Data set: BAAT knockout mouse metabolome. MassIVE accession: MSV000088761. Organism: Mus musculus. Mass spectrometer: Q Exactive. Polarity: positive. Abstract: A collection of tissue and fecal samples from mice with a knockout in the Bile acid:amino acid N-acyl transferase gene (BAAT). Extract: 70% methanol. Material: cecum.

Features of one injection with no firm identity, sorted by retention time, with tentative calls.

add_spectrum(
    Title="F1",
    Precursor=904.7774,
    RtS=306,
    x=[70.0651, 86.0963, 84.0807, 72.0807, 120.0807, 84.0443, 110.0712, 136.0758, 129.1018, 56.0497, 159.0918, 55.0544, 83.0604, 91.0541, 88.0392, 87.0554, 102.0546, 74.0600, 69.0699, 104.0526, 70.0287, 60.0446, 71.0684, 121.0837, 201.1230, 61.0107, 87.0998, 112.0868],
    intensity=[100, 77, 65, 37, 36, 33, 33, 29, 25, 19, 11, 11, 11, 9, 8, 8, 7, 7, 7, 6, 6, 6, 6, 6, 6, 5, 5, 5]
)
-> By mass alone: 159.0918 C10H11N2+, 136.0758 C8H10NO+, 129.1018 C6H13N2O+, 120.0807 C8H10N+, 110.0712 C5H8N3+, 102.0546 C4H8NO2+, 91.0541 C7H7+, 88.0392 C3H6NO2+, 87.0554 C3H7N2O+, 86.0963 C5H12N+, 84.0807 C5H10N+, 84.0443 C4H6NO+, 83.0604 C4H7N2+, 74.0600 C3H8NO+, 72.0807 C4H10N+, 70.0651 C4H8N+, 70.0287 C3H4NO+, 69.0699 C5H9+, 60.0446 C2H6NO+, 56.0497 C3H6N+, 55.0544 C4H7+. Possible markers: 136.0758 (tyrosine immonium), 120.0807 (phenylalanine immonium), 110.0712 (histidine immonium).

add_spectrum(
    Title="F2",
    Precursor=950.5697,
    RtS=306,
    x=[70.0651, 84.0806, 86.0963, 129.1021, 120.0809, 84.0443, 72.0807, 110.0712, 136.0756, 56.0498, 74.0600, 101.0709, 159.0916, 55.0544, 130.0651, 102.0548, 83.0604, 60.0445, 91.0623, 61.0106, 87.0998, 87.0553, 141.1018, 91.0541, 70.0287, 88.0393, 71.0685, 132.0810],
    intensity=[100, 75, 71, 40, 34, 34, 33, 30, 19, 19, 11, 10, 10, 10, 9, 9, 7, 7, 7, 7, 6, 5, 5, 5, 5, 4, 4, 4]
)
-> By mass alone: 159.0916 C10H11N2+, 136.0756 C8H10NO+, 130.0651 C9H8N+, 129.1021 C6H13N2O+, 120.0809 C8H10N+, 110.0712 C5H8N3+, 102.0548 C4H8NO2+, 101.0709 C4H9N2O+, 87.0553 C3H7N2O+, 86.0963 C5H12N+, 84.0806 C5H10N+, 84.0443 C4H6NO+, 83.0604 C4H7N2+, 74.0600 C3H8NO+, 72.0807 C4H10N+, 70.0651 C4H8N+, 60.0445 C2H6NO+, 56.0498 C3H6N+, 55.0544 C4H7+. Possible markers: 136.0756 (tyrosine immonium), 120.0809 (phenylalanine immonium), 110.0712 (histidine immonium).

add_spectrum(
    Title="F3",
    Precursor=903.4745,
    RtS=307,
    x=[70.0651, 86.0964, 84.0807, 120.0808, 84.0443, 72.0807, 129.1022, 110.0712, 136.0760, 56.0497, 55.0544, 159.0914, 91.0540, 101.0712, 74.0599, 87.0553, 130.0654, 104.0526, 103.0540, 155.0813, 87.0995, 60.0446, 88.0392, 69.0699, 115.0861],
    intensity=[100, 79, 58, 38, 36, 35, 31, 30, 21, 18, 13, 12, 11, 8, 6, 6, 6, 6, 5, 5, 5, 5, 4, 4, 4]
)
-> By mass alone: 159.0914 C10H11N2+, 136.0760 C8H10NO+, 130.0654 C9H8N+, 129.1022 C6H13N2O+, 120.0808 C8H10N+, 110.0712 C5H8N3+, 103.0540 C8H7+, 101.0712 C4H9N2O+, 91.0540 C7H7+, 87.0553 C3H7N2O+, 86.0964 C5H12N+, 84.0807 C5H10N+, 84.0443 C4H6NO+, 74.0599 C3H8NO+, 72.0807 C4H10N+, 70.0651 C4H8N+, 56.0497 C3H6N+, 55.0544 C4H7+. Possible markers: 136.0760 (tyrosine immonium), 120.0808 (phenylalanine immonium), 110.0712 (histidine immonium).

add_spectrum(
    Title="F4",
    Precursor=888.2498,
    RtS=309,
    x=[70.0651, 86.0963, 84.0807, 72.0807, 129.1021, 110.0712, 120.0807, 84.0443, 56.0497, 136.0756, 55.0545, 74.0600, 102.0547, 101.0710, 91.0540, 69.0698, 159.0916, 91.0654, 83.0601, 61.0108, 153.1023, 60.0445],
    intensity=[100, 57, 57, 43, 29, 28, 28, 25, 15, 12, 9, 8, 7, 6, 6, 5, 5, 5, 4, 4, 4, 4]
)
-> By mass alone: 159.0916 C10H11N2+, 136.0756 C8H10NO+, 129.1021 C6H13N2O+, 120.0807 C8H10N+, 110.0712 C5H8N3+, 102.0547 C4H8NO2+, 101.0710 C4H9N2O+, 91.0540 C7H7+, 86.0963 C5H12N+, 84.0807 C5H10N+, 84.0443 C4H6NO+, 74.0600 C3H8NO+, 72.0807 C4H10N+, 70.0651 C4H8N+, 69.0698 C5H9+, 56.0497 C3H6N+, 55.0545 C4H7+. Possible markers: 120.0807 (phenylalanine immonium), 110.0712 (histidine immonium), 86.0963 (leucine or isoleucine immonium).

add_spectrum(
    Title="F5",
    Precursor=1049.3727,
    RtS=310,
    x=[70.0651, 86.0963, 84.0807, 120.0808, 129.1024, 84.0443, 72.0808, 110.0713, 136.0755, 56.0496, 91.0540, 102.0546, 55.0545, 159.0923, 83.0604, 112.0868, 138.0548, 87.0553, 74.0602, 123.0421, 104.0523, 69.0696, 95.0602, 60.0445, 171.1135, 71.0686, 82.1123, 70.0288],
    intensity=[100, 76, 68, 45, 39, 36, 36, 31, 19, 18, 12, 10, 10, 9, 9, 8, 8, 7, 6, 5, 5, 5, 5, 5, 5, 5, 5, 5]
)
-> By mass alone: 138.0548 C7H8NO2+, 136.0755 C8H10NO+, 129.1024 C6H13N2O+, 120.0808 C8H10N+, 112.0868 C5H10N3+, 110.0713 C5H8N3+, 102.0546 C4H8NO2+, 91.0540 C7H7+, 87.0553 C3H7N2O+, 86.0963 C5H12N+, 84.0807 C5H10N+, 84.0443 C4H6NO+, 83.0604 C4H7N2+, 74.0602 C3H8NO+, 72.0808 C4H10N+, 70.0651 C4H8N+, 69.0696 C5H9+, 56.0496 C3H6N+, 55.0545 C4H7+. Possible markers: 136.0755 (tyrosine immonium), 120.0808 (phenylalanine immonium), 110.0713 (histidine immonium).

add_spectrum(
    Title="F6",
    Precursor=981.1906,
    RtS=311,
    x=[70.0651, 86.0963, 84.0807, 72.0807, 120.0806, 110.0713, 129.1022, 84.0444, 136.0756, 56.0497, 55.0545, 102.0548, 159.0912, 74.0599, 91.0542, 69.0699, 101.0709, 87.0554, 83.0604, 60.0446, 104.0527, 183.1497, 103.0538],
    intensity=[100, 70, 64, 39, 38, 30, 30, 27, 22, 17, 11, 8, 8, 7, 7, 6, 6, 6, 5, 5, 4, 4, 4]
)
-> By mass alone: 159.0912 C10H11N2+, 136.0756 C8H10NO+, 129.1022 C6H13N2O+, 120.0806 C8H10N+, 110.0713 C5H8N3+, 102.0548 C4H8NO2+, 101.0709 C4H9N2O+, 91.0542 C7H7+, 87.0554 C3H7N2O+, 86.0963 C5H12N+, 84.0807 C5H10N+, 84.0444 C4H6NO+, 74.0599 C3H8NO+, 72.0807 C4H10N+, 70.0651 C4H8N+, 69.0699 C5H9+, 56.0497 C3H6N+, 55.0545 C4H7+. Possible markers: 136.0756 (tyrosine immonium), 120.0806 (phenylalanine immonium), 110.0713 (histidine immonium).

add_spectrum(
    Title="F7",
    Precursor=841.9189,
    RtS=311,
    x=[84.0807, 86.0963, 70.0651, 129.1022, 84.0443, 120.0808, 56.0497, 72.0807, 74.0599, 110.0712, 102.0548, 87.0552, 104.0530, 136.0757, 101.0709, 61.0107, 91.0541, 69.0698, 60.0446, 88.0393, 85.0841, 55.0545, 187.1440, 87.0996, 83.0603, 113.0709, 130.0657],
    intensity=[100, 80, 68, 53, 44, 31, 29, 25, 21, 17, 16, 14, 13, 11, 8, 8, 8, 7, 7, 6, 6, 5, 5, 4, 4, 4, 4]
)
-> By mass alone: 136.0757 C8H10NO+, 129.1022 C6H13N2O+, 120.0808 C8H10N+, 110.0712 C5H8N3+, 102.0548 C4H8NO2+, 101.0709 C4H9N2O+, 91.0541 C7H7+, 88.0393 C3H6NO2+, 87.0552 C3H7N2O+, 86.0963 C5H12N+, 84.0807 C5H10N+, 84.0443 C4H6NO+, 74.0599 C3H8NO+, 72.0807 C4H10N+, 70.0651 C4H8N+, 69.0698 C5H9+, 60.0446 C2H6NO+, 56.0497 C3H6N+, 55.0545 C4H7+. Possible markers: 120.0808 (phenylalanine immonium), 110.0712 (histidine immonium), 86.0963 (leucine or isoleucine immonium).

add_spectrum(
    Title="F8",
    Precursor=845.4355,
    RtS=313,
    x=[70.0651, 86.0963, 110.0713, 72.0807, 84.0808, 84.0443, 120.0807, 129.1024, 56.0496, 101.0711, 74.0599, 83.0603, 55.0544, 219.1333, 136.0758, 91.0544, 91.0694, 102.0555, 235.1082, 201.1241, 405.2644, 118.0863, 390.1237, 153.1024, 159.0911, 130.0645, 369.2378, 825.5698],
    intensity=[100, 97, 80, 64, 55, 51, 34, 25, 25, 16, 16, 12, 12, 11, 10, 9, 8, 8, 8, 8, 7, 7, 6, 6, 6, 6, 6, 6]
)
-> By mass alone: 159.0911 C10H11N2+, 153.1024 C8H13N2O+, 136.0758 C8H10NO+, 130.0645 C9H8N+, 129.1024 C6H13N2O+, 120.0807 C8H10N+, 118.0863 C5H12NO2+, 110.0713 C5H8N3+, 102.0555 C4H8NO2+, 101.0711 C4H9N2O+, 91.0544 C7H7+, 86.0963 C5H12N+, 84.0808 C5H10N+, 84.0443 C4H6NO+, 83.0603 C4H7N2+, 74.0599 C3H8NO+, 72.0807 C4H10N+, 70.0651 C4H8N+, 56.0496 C3H6N+, 55.0544 C4H7+. Possible markers: 120.0807 (phenylalanine immonium), 110.0713 (histidine immonium), 86.0963 (leucine or isoleucine immonium).

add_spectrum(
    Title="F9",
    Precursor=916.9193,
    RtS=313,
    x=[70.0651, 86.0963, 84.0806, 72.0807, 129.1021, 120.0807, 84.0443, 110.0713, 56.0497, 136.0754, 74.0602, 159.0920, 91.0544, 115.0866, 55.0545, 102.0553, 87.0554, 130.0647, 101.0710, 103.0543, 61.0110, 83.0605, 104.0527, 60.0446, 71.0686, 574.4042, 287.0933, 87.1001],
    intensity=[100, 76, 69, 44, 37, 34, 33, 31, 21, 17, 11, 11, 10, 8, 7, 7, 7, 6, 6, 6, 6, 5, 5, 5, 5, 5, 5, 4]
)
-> By mass alone: 159.0920 C10H11N2+, 136.0754 C8H10NO+, 130.0647 C9H8N+, 129.1021 C6H13N2O+, 120.0807 C8H10N+, 115.0866 C5H11N2O+, 110.0713 C5H8N3+, 103.0543 C8H7+, 102.0553 C4H8NO2+, 101.0710 C4H9N2O+, 91.0544 C7H7+, 87.0554 C3H7N2O+, 86.0963 C5H12N+, 84.0806 C5H10N+, 84.0443 C4H6NO+, 83.0605 C4H7N2+, 74.0602 C3H8NO+, 72.0807 C4H10N+, 70.0651 C4H8N+, 60.0446 C2H6NO+, 56.0497 C3H6N+, 55.0545 C4H7+. Possible markers: 136.0754 (tyrosine immonium), 120.0807 (phenylalanine immonium), 110.0713 (histidine immonium).

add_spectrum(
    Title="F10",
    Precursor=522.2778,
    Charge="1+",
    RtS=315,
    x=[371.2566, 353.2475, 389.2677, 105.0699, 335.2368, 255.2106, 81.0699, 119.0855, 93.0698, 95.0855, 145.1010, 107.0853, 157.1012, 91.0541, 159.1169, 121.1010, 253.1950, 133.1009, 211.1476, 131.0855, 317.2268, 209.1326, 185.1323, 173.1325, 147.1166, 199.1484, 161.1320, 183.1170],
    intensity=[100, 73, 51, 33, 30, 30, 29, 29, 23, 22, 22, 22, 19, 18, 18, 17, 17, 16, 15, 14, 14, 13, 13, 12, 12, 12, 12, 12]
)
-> By mass alone: 173.1325 C13H17+, 161.1320 C12H17+, 159.1169 C12H15+, 157.1012 C12H13+, 147.1166 C11H15+, 145.1010 C11H13+, 133.1009 C10H13+, 131.0855 C10H11+, 121.1010 C9H13+, 119.0855 C9H11+, 107.0853 C8H11+, 105.0699 C8H9+, 95.0855 C7H11+, 93.0698 C7H9+, 91.0541 C7H7+, 81.0699 C6H9+. Possible markers: 91.0541 (benzyl or tropylium). Tentative formulas, best first: C30H40N3O3S+ (100% of fragment height).

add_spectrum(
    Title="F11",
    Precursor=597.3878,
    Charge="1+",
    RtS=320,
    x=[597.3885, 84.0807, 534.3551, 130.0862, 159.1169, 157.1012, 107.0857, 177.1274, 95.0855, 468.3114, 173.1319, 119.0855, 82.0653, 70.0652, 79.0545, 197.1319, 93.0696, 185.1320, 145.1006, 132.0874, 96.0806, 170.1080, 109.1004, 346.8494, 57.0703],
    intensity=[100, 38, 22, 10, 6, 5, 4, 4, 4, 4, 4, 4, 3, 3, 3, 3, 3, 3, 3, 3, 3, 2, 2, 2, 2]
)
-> By mass alone: 173.1319 C13H17+, 159.1169 C12H15+, 157.1012 C12H13+, 145.1006 C11H13+, 130.0862 C6H12NO2+, 119.0855 C9H11+, 107.0857 C8H11+, 96.0806 C6H10N+, 95.0855 C7H11+, 93.0696 C7H9+, 84.0807 C5H10N+, 82.0653 C5H8N+, 79.0545 C6H7+, 70.0652 C4H8N+. Possible markers: 84.0807 (lysine or pipecolate immonium).

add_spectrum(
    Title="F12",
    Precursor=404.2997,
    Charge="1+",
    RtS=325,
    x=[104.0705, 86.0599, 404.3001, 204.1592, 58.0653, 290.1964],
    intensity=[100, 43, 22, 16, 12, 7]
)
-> Best ion formula, uncertain: C21H42NO6+. This scan alone may not settle the call. Confidence 0.86.
Peak assignments: 404.3001 C21H42NO6+ precursor; 290.1964 C14H28NO5+ (C7H14O lost); 204.1592 C10H22NO3+; 104.0705 C4H10NO2+; 86.0599 C4H8NO+; 58.0653 C3H8N+

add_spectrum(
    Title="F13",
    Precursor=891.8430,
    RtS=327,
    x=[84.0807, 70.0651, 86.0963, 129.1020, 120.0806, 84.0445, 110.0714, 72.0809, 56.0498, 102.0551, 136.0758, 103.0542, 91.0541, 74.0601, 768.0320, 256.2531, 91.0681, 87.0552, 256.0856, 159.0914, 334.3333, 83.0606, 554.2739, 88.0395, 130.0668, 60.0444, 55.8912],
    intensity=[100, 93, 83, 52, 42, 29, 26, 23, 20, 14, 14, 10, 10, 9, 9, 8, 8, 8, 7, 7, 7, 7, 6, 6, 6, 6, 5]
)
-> By mass alone: 159.0914 C10H11N2+, 136.0758 C8H10NO+, 129.1020 C6H13N2O+, 120.0806 C8H10N+, 110.0714 C5H8N3+, 103.0542 C8H7+, 102.0551 C4H8NO2+, 91.0541 C7H7+, 88.0395 C3H6NO2+, 87.0552 C3H7N2O+, 86.0963 C5H12N+, 84.0807 C5H10N+, 84.0445 C4H6NO+, 83.0606 C4H7N2+, 74.0601 C3H8NO+, 72.0809 C4H10N+, 70.0651 C4H8N+, 60.0444 C2H6NO+, 56.0498 C3H6N+. Possible markers: 120.0806 (phenylalanine immonium), 110.0714 (histidine immonium), 86.0963 (leucine or isoleucine immonium).

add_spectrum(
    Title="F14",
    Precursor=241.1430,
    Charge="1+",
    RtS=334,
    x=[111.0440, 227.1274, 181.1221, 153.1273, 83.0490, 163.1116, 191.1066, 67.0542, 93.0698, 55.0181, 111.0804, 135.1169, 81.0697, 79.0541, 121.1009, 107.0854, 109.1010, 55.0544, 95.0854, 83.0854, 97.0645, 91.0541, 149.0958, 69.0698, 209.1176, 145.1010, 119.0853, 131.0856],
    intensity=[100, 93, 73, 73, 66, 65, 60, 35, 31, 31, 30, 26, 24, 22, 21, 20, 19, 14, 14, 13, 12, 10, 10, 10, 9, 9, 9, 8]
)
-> Ion C13H21O4+, likely [M+H]+ of C13H20O4; structure open. Confidence 0.71.
Peak assignments: 227.1274 C12H19O4+ (CH2 lost); 209.1176 C12H17O3+ (CH4O lost); 191.1066 C12H15O2+ (CH6O2 lost); 181.1221 C11H17O2+ (C2H4O2 lost); 163.1116 C11H15O+ (C2H6O3 lost); 153.1273 C10H17O+ (C3H4O3 lost); 149.0958 C10H13O+ (C3H8O3 lost); 145.1010 C11H13+ (C2H8O4 lost); 135.1169 C10H15+ (C3H6O4 lost); 131.0856 C10H11+ (C3H10O4 lost); 121.1009 C9H13+ (C4H8O4 lost); 119.0853 C9H11+ (C4H10O4 lost); 111.0804 C7H11O+ (C6H10O3 lost); 111.0440 C6H7O2+ (C7H14O2 lost); 109.1010 C8H13+ (C5H8O4 lost); 107.0854 C8H11+ (C5H10O4 lost); 97.0645 C6H9O+ (C7H12O3 lost); 95.0854 C7H11+ (C6H10O4 lost); 93.0698 C7H9+ (C6H12O4 lost); 91.0541 C7H7+ (C6H14O4 lost); 83.0854 C6H11+ (C7H10O4 lost); 83.0490 C5H7O+ (C8H14O3 lost); 81.0697 C6H9+ (C7H12O4 lost); 79.0541 C6H7+ (C7H14O4 lost); 69.0698 C5H9+ (C8H12O4 lost); 67.0542 C5H7+ (C8H14O4 lost); 55.0544 C4H7+ (C9H14O4 lost); 55.0181 C3H3O+ (C10H18O3 lost)
Candidates for C13H20O4 [M+H]+, with the chance of each: methyl 7-(3-hydroxy-5-oxocyclopenten-1-yl)heptanoate, COC(=O)CCCCCCC1=CC(O)CC1=O, p=9%; methyl 7-(2,5-dioxocyclopentyl)heptanoate, COC(=O)CCCCCCC1C(=O)CCC1=O, p=9%; methyl 7-(2-methyl-5-oxo-2H-furan-4-yl)heptanoate, COC(=O)CCCCCCC1=CC(C)OC1=O, p=4%; methyl 7-(4-hydroxy-5-oxocyclopenten-1-yl)heptanoate, COC(=O)CCCCCCC1=CCC(O)C1=O, p=4%; something else, p=74%

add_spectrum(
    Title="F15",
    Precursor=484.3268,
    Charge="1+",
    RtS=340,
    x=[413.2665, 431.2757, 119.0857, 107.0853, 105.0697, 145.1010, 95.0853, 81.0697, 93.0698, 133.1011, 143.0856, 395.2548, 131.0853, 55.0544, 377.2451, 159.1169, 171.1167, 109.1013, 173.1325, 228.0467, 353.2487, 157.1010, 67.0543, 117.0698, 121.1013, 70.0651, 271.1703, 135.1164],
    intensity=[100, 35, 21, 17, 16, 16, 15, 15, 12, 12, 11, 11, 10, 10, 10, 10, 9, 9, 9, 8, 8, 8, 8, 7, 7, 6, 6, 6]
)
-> Ion C26H46NO7+, likely [M+NH4]+ of C26H42O7; structure open.

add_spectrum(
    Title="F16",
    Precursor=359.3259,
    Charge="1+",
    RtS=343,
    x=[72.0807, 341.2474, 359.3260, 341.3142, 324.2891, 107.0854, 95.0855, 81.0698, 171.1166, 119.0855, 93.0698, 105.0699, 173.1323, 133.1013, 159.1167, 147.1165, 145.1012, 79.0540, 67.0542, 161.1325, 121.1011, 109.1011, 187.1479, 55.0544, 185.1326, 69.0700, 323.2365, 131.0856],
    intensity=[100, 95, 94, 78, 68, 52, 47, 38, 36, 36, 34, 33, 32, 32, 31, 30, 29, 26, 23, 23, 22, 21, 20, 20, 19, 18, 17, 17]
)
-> Ion C20H43N2O3+, likely [M+H]+ of C20H42N2O3; structure open. This scan alone may not settle the call. Confidence 0.89.
Peak assignments: 359.3260 C20H43N2O3+ precursor; 324.2891 C20H38NO2+ (H2O + NH3 lost); 187.1479 C14H19+ (C6H24N2O3 lost); 185.1326 C14H17+ (C6H26N2O3 lost); 173.1323 C13H17+ (C7H26N2O3 lost); 171.1166 C13H15+ (C7H28N2O3 lost); 161.1325 C12H17+ (C8H26N2O3 lost); 159.1167 C12H15+; 147.1165 C11H15+; 145.1012 C11H13+; 133.1013 C10H13+; 131.0856 C10H11+; 121.1011 C9H13+; 119.0855 C9H11+; 109.1011 C8H13+; 107.0854 C8H11+; 105.0699 C8H9+; 95.0855 C7H11+; 93.0698 C7H9+; 81.0698 C6H9+; 79.0540 C6H7+; 72.0807 C4H10N+; 69.0700 C5H9+; 67.0542 C5H7+; 55.0544 C4H7+
Candidates for C20H42N2O3 [M+H]+, with the chance of each: NCCCCNC(=O)CCCCCCCCC(O)CCCCCCO (in silico), p=7%; NCCCCNC(=O)CCCCCCCC(O)CCCCCCCO (in silico), p=6%; something else, p=87%

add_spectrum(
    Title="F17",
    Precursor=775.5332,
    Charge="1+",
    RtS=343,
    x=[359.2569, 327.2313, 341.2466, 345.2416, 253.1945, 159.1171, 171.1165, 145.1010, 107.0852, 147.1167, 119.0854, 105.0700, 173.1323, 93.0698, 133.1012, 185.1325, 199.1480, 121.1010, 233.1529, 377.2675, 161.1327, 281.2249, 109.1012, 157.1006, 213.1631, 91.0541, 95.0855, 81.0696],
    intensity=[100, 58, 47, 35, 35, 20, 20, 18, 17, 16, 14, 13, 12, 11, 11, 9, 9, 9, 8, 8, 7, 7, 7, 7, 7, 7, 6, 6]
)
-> By mass alone: 173.1323 C13H17+, 171.1165 C13H15+, 161.1327 C12H17+, 159.1171 C12H15+, 157.1006 C12H13+, 147.1167 C11H15+, 145.1010 C11H13+, 133.1012 C10H13+, 121.1010 C9H13+, 119.0854 C9H11+, 109.1012 C8H13+, 107.0852 C8H11+, 105.0700 C8H9+, 95.0855 C7H11+, 93.0698 C7H9+, 91.0541 C7H7+, 81.0696 C6H9+.

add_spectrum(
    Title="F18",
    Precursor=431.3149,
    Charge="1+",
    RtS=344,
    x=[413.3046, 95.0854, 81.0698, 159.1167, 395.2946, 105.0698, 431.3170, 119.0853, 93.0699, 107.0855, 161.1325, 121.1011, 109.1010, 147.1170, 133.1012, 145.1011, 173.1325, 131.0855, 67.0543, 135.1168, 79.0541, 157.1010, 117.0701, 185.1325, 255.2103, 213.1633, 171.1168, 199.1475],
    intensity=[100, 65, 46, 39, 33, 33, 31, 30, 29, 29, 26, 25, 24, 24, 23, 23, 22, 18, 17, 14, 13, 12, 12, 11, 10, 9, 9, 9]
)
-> Likely CC(CCCC(CO)C(=O)O)C1CCC2C3C(O)CC4CC(O)CCC4(C)C3CC(O)C12C or a close isomer (C27H46O6, [M+H-2H2O]+). Confidence 0.89.
Peak assignments: 431.3170 C27H43O4+ precursor; 413.3046 C27H41O3+ (H2O lost); 395.2946 C27H39O2+ (2 H2O lost); 255.2103 C19H27+ (C8H16O4 lost); 213.1633 C16H21+; 199.1475 C15H19+; 185.1325 C14H17+; 173.1325 C13H17+; 171.1168 C13H15+; 161.1325 C12H17+; 159.1167 C12H15+; 157.1010 C12H13+; 147.1170 C11H15+; 145.1011 C11H13+; 135.1168 C10H15+; 133.1012 C10H13+; 131.0855 C10H11+; 121.1011 C9H13+; 119.0853 C9H11+; 117.0701 C9H9+; 109.1010 C8H13+; 107.0855 C8H11+; 105.0698 C8H9+; 95.0854 C7H11+; 93.0699 C7H9+; 81.0698 C6H9+; 79.0541 C6H7+; 67.0543 C5H7+
Candidates for C27H46O6 [M+H-2H2O]+, with the chance of each: CC(CCCC(CO)C(=O)O)C1CCC2C3C(O)CC4CC(O)CCC4(C)C3CC(O)C12C, p=31%; CC(CCC(O)C(C)C(=O)O)C1CCC2C3C(O)CC4CC(O)CCC4(C)C3CC(O)C12C, p=7%; CC(CC(O)CC(C)C1CCC2C3C(O)CC4CC(O)CCC4(C)C3CC(O)C12C)C(=O)O, p=4%; something else, p=58%

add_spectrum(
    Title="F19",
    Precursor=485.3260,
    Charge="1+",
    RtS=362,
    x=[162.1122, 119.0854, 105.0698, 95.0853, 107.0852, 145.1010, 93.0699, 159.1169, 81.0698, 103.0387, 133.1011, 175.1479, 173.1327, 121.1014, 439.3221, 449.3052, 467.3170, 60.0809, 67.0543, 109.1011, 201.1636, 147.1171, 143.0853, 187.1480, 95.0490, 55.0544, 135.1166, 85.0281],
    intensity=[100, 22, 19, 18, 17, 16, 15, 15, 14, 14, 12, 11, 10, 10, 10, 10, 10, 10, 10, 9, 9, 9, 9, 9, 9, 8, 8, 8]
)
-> Ion formula C30H45O5+; adduct and structure open. Confidence 1.00.
Peak assignments: 467.3170 C30H43O4+ (H2O lost); 449.3052 C30H41O3+ (2 H2O lost); 439.3221 C29H43O3+ (CH2O2 lost); 201.1636 C15H21+; 187.1480 C14H19+; 175.1479 C13H19+; 173.1327 C13H17+; 159.1169 C12H15+; 147.1171 C11H15+; 145.1010 C11H13+; 143.0853 C11H11+; 135.1166 C10H15+; 133.1011 C10H13+; 121.1014 C9H13+; 119.0854 C9H11+; 109.1011 C8H13+; 107.0852 C8H11+; 105.0698 C8H9+; 103.0387 C4H7O3+; 95.0853 C7H11+; 95.0490 C6H7O+; 93.0699 C7H9+; 85.0281 C4H5O2+; 81.0698 C6H9+; 67.0543 C5H7+; 55.0544 C4H7+
